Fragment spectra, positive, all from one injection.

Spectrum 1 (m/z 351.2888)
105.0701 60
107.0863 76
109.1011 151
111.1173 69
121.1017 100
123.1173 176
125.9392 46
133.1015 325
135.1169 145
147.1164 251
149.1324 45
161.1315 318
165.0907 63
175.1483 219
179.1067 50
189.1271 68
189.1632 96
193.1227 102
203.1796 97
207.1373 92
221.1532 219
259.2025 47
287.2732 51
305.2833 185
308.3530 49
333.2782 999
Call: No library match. Formula: undetermined. Low-mass fragments fit 147.1164 C11H15+, 135.1169 C10H15+, 133.1015 C10H13+, 123.1173 C9H15+, 121.1017 C9H13+, 111.1173 C8H15+, 109.1011 C8H13+, 105.0701 C8H9+. tR 397 s.

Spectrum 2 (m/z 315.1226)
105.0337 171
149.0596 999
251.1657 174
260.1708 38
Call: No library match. Formula: undetermined. tR 402 s.

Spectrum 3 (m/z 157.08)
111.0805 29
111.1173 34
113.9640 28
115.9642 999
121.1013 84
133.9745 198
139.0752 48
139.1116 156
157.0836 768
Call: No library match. Formula: undetermined. Low-mass fragments fit 121.1013 C9H13+. tR 406 s.

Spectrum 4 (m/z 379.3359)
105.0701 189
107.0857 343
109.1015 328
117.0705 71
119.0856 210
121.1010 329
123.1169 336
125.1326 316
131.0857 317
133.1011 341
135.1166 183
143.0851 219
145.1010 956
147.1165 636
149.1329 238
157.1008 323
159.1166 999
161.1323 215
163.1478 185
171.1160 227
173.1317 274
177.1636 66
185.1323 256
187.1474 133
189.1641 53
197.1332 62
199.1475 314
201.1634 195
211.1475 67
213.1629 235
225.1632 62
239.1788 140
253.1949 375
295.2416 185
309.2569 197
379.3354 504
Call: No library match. Formula: undetermined. Low-mass fragments fit 173.1317 C13H17+, 171.1160 C13H15+, 163.1478 C12H19+, 161.1323 C12H17+, 159.1166 C12H15+, 157.1008 C12H13+, 149.1329 C11H17+, 147.1165 C11H15+, 145.1010 C11H13+, 143.0851 C11H11+, 135.1166 C10H15+, 133.1011 C10H13+, 131.0857 C10H11+, 125.1326 C9H17+, 123.1169 C9H15+, 121.1010 C9H13+, 119.0856 C9H11+, 117.0705 C9H9+, 109.1015 C8H13+, 107.0857 C8H11+, 105.0701 C8H9+. tR 411 s.

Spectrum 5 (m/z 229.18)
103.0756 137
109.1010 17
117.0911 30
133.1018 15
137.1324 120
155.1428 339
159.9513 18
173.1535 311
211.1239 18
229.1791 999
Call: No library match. Formula: undetermined. Low-mass fragments fit 173.1535 C10H21O2+, 155.1428 C10H19O+, 137.1324 C10H17+, 117.0911 C6H13O2+, 109.1010 C8H13+, 103.0756 C5H11O2+. tR 413 s.

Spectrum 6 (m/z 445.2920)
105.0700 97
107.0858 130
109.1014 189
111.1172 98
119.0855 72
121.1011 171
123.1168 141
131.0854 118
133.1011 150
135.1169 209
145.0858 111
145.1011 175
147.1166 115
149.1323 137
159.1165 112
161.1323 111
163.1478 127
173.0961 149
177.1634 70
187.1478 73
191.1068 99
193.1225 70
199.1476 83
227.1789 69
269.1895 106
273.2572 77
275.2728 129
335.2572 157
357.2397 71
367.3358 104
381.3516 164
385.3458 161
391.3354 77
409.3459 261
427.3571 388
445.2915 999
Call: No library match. Formula: undetermined. Low-mass fragments fit 163.1478 C12H19+, 161.1323 C12H17+, 159.1165 C12H15+, 149.1323 C11H17+, 147.1166 C11H15+, 145.1011 C11H13+, 145.0858 C7H13O3+, 135.1169 C10H15+, 133.1011 C10H13+, 131.0854 C10H11+, 123.1168 C9H15+, 121.1011 C9H13+, 119.0855 C9H11+, 111.1172 C8H15+, 109.1014 C8H13+, 107.0858 C8H11+, 105.0700 C8H9+. tR 414 s.

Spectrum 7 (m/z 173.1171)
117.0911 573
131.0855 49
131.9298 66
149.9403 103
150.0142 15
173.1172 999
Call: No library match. Formula: undetermined. Low-mass fragments fit 117.0911 C6H13O2+. tR 415 s.

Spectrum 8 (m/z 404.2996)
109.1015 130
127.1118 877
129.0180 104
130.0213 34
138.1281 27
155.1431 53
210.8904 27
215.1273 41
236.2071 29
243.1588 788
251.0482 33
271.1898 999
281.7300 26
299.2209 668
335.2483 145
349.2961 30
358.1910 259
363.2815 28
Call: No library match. Formula: undetermined. Low-mass fragments fit 155.1431 C10H19O+, 127.1118 C8H15O+, 109.1015 C8H13+. tR 417 s.

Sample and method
Listed for the study as a whole: Homo sapiens, Felis catus
Acquired on: qExactive
Run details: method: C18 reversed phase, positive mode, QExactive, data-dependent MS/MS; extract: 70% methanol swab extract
Study: Fermentation Festival Samples GNPS
Keywords: Fermentation
